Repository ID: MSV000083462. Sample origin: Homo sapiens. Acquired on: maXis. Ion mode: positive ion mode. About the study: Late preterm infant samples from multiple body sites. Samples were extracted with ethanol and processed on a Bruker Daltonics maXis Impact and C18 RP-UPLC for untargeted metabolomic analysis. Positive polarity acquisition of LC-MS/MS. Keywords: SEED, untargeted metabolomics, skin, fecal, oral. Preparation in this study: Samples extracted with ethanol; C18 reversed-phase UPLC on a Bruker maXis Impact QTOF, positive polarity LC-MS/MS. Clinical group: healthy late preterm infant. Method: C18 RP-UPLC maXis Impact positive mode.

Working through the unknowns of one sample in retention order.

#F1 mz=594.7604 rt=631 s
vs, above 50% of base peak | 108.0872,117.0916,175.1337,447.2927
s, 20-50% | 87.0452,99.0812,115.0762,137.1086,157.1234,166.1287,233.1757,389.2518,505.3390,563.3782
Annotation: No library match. Formula: undetermined. Fragments with one fitting formula: 157.1234 C9H17O2+, 137.1086 C8H13N2+, 115.0762 C6H11O2+, 99.0812 C6H11O+, 87.0452 C4H7O2+.

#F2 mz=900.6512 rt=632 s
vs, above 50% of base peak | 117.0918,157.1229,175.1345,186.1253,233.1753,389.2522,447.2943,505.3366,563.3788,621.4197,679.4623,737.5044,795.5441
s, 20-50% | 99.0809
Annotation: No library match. Formula: undetermined. Fragments with one fitting formula: 117.0918 C6H13O2+.

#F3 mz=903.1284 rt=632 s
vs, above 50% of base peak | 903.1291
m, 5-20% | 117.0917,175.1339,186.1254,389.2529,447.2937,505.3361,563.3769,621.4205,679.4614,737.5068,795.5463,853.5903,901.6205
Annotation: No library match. Formula: undetermined.

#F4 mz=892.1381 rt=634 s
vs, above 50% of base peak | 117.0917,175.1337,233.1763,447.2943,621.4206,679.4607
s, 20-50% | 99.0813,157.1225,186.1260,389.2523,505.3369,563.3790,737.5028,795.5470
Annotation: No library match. Formula: undetermined. Fragments with one fitting formula: 99.0813 C6H11O+.

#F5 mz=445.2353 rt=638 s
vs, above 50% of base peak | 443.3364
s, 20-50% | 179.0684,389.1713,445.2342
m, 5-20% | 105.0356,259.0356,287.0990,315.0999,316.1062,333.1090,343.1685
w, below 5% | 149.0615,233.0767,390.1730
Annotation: Best ion formula, uncertain: C20H39NaO7P+.

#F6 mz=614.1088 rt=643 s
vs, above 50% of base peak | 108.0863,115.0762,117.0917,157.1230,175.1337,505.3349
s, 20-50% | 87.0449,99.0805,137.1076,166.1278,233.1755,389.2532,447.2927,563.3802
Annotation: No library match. Formula: undetermined. Fragments with one fitting formula: 137.1076 C8H13N2+, 115.0762 C6H11O2+, 87.0449 C4H7O2+.

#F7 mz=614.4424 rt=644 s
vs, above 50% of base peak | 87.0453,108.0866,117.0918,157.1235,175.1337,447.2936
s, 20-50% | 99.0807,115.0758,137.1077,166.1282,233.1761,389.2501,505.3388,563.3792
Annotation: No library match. Formula: undetermined. Fragments with one fitting formula: 157.1235 C9H17O2+, 137.1077 C8H13N2+, 117.0918 C6H13O2+, 87.0453 C4H7O2+.

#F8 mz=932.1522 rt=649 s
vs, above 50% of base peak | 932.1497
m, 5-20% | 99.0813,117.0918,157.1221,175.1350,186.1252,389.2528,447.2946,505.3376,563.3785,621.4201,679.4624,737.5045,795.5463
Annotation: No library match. Formula: undetermined. Fragments with one fitting formula: 99.0813 C6H11O+.

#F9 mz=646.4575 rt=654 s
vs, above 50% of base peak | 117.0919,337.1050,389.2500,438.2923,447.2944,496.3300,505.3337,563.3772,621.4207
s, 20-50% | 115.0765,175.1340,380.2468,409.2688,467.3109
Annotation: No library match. Formula: undetermined. Fragments with one fitting formula: 117.0919 C6H13O2+, 115.0765 C6H11O2+.

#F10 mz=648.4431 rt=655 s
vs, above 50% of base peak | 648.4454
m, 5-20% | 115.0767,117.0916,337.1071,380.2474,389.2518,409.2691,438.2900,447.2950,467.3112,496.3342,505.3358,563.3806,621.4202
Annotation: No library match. Formula: undetermined. Fragments with one fitting formula: 115.0767 C6H11O2+.

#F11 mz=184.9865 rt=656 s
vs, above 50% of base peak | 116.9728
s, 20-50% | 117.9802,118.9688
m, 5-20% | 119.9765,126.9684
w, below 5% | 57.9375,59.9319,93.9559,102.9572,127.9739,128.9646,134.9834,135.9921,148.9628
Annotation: Reads as inorganic or metal-containing ion. Estimated probability 0.80.

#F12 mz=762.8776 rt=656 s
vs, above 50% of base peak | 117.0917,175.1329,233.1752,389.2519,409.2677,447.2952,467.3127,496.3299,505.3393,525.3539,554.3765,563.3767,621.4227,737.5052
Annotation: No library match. Formula: undetermined.

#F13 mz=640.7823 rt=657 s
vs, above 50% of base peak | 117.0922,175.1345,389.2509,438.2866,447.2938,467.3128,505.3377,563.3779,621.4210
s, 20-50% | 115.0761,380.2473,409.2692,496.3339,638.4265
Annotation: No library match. Formula: undetermined. Fragments with one fitting formula: 117.0922 C6H13O2+.

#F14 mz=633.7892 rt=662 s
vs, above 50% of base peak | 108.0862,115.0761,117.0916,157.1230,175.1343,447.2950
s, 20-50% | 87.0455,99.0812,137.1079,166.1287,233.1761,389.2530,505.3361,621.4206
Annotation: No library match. Formula: undetermined. Fragments with one fitting formula: 137.1079 C8H13N2+, 99.0812 C6H11O+, 87.0455 C4H7O2+.

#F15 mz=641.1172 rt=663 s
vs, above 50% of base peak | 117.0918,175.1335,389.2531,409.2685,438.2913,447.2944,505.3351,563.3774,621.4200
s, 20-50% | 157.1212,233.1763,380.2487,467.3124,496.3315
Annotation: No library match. Formula: undetermined. Fragments with one fitting formula: 117.0918 C6H13O2+.

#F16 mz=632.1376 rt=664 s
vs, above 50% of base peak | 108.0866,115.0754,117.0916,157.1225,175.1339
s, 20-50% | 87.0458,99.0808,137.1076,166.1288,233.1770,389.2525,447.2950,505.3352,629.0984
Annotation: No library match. Formula: undetermined. Fragments with one fitting formula: 137.1076 C8H13N2+.

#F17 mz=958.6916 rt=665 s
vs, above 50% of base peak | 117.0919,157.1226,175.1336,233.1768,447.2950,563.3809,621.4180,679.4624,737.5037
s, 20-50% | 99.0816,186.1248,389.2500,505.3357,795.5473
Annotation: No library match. Formula: undetermined. Fragments with one fitting formula: 117.0919 C6H13O2+, 99.0816 C6H11O+.

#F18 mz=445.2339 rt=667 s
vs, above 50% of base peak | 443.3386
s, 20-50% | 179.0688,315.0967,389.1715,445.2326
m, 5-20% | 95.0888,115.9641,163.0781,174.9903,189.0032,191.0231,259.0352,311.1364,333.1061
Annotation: Best ion formula, uncertain: C20H39NaO7P+. Estimated probability 0.90.
Peaks:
- m/z 179.0688 C8H12NaO3+
- m/z 259.0352 C8H13NaO6P+
- m/z 315.0967 C12H21NaO6P+
- m/z 333.1061 C12H23NaO7P+
- m/z 389.1715 C16H31NaO7P+ (C4H8 lost)
- m/z 445.2326 C20H39NaO7P+ (precursor)

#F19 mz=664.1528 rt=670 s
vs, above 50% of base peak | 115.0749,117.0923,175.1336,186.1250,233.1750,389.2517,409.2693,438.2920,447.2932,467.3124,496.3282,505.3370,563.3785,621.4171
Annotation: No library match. Formula: undetermined. Fragments with one fitting formula: 117.0923 C6H13O2+.

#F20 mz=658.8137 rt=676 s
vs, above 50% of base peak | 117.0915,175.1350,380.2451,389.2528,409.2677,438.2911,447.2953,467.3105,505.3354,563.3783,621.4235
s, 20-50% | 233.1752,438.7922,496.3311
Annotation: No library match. Formula: undetermined.

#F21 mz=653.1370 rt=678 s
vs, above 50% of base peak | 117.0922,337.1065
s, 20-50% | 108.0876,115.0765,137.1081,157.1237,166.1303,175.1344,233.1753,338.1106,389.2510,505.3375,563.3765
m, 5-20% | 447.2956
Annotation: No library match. Formula: undetermined. Fragments with one fitting formula: 157.1237 C9H17O2+, 137.1081 C8H13N2+, 117.0922 C6H13O2+, 115.0765 C6H11O2+.

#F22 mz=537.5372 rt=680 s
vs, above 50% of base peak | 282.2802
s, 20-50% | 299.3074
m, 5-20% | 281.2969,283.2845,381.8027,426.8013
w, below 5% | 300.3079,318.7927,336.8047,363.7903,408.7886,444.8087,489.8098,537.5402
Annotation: Tentatively N-[2-(hexadecanoylamino)ethyl]hexadecanamide, CCCCCCCCCCCCCCCC(=O)NCCNC(=O)CCCCCCCCCCCCCCC or a related isomer (C34H68N2O2, [M+H]+). This scan alone may not settle the call. Estimated probability 0.53.
Peaks:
- m/z 281.2969 C18H37N2+
- m/z 282.2802 C18H36NO+
- m/z 299.3074 C18H39N2O+
- m/z 537.5402 C34H69N2O2+ (precursor)
Chance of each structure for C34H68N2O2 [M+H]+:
- N-[2-(hexadecanoylamino)ethyl]hexadecanamide, CCCCCCCCCCCCCCCC(=O)NCCNC(=O)CCCCCCCCCCCCCCC 53%
- none of these 47%

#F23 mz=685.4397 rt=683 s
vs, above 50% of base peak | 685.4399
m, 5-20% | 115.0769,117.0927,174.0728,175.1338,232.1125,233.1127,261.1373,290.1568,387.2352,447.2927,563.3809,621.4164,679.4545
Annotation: Best ion formula, uncertain: C42H63NaO4P+. Another ion of the same compound would help confirm this.

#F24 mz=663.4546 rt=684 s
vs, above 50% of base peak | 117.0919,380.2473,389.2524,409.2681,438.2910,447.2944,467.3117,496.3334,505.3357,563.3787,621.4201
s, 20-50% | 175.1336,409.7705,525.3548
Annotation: The ion is C42H64O4P+. This scan alone may not settle the call.

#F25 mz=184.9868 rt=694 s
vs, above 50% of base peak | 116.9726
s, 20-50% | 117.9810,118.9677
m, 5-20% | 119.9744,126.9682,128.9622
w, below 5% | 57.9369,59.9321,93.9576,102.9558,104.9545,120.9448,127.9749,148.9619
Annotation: Reads as inorganic or metal-containing ion. Estimated probability 0.80.

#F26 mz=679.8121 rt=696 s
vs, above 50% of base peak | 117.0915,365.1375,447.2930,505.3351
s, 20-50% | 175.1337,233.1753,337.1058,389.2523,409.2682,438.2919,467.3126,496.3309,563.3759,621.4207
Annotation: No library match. Formula: undetermined.

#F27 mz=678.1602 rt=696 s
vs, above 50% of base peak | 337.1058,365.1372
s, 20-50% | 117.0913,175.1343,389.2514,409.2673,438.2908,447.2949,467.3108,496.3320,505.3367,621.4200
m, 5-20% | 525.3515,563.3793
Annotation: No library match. Formula: undetermined.

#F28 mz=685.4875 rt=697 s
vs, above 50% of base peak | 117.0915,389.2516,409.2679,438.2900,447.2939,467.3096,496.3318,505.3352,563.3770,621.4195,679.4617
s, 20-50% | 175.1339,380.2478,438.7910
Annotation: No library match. Formula: undetermined.

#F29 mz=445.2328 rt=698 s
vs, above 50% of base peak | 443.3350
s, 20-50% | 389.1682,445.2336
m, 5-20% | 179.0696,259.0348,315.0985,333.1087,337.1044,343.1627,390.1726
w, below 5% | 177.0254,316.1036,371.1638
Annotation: Best ion formula, uncertain: C20H39NaO7P+. The call may need more than this one scan.
